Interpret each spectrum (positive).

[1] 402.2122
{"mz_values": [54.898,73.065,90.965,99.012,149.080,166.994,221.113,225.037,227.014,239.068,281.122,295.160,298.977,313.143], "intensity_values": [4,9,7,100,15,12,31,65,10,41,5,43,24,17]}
Likely siloxane background ion. A better scan would help confirm this. Estimated probability 0.93. Observed at 4.2 min.

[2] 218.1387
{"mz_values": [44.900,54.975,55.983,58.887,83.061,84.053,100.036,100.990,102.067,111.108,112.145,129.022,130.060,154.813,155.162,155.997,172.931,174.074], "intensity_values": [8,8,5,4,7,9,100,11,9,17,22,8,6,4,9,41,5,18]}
Tentative composition C10H20NO4+. Much of the strong signal is not assigned to this ion. Observed at 4.2 min.

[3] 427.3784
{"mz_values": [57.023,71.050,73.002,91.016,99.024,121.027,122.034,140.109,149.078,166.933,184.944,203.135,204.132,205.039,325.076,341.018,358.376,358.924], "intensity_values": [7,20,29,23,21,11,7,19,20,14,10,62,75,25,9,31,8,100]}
The ion is C26H51O4+. A better scan would help confirm this. Much of the strong signal is not assigned to this ion. Observed at 4.2 min.

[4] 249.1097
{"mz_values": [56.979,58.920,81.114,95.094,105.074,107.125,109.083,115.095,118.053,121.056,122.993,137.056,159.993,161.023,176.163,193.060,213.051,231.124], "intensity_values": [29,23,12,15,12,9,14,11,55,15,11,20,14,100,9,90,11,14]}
The ion is C12H18NaO4+. Another ion of the same compound would help confirm this. Much of the strong signal is not assigned to this ion. Observed at 4.2 min.

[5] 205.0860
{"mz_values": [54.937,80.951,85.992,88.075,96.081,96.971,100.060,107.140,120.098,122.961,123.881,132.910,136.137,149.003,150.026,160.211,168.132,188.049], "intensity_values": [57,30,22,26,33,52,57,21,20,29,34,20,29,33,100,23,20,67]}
Tentative composition C12H13O3+. A better scan would help confirm this. Much of the strong signal is not assigned to this ion. Observed at 4.2 min.

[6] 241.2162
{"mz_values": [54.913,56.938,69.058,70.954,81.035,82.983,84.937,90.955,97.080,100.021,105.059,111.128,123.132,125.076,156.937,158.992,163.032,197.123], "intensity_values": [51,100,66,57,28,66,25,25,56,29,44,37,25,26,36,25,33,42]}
Tentative composition C15H29O2+. Much of the strong signal is not assigned to this ion. Observed at 4.2 min.

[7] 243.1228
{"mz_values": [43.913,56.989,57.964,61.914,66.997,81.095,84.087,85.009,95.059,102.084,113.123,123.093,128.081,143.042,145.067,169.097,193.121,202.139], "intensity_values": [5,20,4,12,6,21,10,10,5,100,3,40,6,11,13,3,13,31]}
Tentative composition C12H19O5+. Another ion of the same compound would help confirm this. Much of the strong signal is not assigned to this ion. Observed at 4.2 min.

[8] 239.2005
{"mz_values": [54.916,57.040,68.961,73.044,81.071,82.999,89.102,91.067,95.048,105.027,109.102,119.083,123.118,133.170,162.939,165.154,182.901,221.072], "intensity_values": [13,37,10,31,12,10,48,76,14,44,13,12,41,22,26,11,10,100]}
Tentative composition C15H27O2+. Much of the strong signal is not assigned to this ion. Observed at 4.2 min.

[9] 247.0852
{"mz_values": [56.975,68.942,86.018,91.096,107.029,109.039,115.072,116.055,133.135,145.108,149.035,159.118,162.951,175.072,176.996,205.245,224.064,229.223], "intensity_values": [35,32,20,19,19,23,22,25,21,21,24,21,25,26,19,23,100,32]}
No formula scored well. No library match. Observed at 4.2 min.

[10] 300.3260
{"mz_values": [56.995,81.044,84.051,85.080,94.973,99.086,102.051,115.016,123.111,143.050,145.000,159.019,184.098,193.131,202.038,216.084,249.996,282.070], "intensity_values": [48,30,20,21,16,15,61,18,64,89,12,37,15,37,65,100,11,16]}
No formula scored well. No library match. Observed at 4.2 min.

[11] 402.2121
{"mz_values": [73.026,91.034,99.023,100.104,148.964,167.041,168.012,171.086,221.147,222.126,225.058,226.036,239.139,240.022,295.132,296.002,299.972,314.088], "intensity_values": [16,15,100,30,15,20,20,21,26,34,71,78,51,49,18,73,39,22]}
Likely siloxane background ion. A better scan would help confirm this. Estimated probability 0.93. Observed at 4.2 min.

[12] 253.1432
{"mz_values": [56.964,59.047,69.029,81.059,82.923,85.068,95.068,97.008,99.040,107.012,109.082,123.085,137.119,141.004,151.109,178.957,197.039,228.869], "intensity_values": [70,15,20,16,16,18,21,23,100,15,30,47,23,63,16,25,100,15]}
No formula scored well. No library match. Observed at 4.2 min.

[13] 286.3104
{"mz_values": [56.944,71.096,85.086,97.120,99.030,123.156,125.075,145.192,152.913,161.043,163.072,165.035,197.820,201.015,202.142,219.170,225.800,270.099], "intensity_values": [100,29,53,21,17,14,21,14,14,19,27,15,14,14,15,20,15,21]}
Tentative composition C18H40NO+. Much of the strong signal is not assigned to this ion. Observed at 4.2 min.

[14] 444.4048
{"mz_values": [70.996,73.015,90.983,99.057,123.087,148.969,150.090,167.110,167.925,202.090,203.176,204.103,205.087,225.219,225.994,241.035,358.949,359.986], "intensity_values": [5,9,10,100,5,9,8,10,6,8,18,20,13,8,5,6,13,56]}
Tentative composition C26H54NO4+. Much of the strong signal is not assigned to this ion. Observed at 4.2 min.

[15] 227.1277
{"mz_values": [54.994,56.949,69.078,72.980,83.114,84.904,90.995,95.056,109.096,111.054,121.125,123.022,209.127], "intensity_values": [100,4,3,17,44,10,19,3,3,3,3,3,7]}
The ion is C12H19O4+. A better scan would help confirm this. Much of the strong signal is not assigned to this ion. Observed at 4.2 min.

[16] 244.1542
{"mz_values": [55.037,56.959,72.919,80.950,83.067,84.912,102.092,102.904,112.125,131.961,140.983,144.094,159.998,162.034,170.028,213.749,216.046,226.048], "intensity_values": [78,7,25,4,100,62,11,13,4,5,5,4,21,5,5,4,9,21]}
The ion is C12H22NO4+. A better scan would help confirm this. Much of the strong signal is not assigned to this ion. Observed at 4.2 min.

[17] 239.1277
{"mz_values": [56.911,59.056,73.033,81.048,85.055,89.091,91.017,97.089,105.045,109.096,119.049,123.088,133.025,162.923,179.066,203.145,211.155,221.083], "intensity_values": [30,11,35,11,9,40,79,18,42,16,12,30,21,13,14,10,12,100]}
No formula scored well. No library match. Observed at 4.2 min.

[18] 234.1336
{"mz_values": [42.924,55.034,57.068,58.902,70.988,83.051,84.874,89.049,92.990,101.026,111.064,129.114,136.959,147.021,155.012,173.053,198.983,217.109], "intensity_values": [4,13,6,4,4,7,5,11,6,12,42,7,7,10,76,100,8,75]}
Tentative composition C10H20NO5+. Much of the strong signal is not assigned to this ion. Observed at 4.2 min.

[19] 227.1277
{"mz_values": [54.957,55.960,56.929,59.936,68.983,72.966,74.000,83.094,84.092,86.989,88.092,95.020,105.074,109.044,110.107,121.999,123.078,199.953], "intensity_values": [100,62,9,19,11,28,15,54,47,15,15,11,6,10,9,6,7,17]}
The ion is C12H19O4+. A better scan would help confirm this. Much of the strong signal is not assigned to this ion. Observed at 4.3 min.

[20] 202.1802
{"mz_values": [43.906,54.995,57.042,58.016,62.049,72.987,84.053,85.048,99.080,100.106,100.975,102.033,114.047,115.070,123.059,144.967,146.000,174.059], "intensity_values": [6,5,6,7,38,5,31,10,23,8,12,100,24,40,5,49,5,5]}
The ion is C11H24NO2+. Observed at 4.3 min.

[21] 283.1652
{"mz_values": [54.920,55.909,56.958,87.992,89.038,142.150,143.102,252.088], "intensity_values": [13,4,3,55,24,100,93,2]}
Tentative composition C14H23N2O4+. A better scan would help confirm this. Much of the strong signal is not assigned to this ion. Observed at 4.3 min.

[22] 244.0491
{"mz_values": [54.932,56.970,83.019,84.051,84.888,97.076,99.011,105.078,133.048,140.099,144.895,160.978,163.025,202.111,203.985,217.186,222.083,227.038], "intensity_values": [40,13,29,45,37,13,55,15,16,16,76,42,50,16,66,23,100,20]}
No formula scored well. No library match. Observed at 4.3 min.

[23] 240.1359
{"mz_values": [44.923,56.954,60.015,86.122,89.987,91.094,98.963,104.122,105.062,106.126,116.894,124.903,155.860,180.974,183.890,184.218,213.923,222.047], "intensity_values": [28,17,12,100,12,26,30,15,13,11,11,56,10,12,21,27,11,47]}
The ion is C11H23KNO2+. Another ion of the same compound would help confirm this. Much of the strong signal is not assigned to this ion. Observed at 4.3 min.

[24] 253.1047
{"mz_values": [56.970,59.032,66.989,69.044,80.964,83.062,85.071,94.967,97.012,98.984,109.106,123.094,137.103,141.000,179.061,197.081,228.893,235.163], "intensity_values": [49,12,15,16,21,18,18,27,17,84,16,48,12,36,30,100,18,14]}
Tentative composition C11H18NaO5+. Much of the strong signal is not assigned to this ion. Observed at 4.3 min.

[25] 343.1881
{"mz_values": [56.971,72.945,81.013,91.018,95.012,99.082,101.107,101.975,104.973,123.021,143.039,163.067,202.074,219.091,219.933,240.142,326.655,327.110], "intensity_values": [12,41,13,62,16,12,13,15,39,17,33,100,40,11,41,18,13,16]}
No formula scored well. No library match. Observed at 4.3 min.

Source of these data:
Organism: Homo sapiens
Mass spectrometer: Orbitrap Eclipse
Study design: Lipidomics of NIST SRM 1950 reference plasma was used to test a capillary LC/nanoelectrospray method on an Orbitrap Tribrid instrument. MS/MS acquisition in the Orbitrap analyzer was compared with acquisition in the quadrupole linear ion trap (QLT), each in triplicate.
Sample: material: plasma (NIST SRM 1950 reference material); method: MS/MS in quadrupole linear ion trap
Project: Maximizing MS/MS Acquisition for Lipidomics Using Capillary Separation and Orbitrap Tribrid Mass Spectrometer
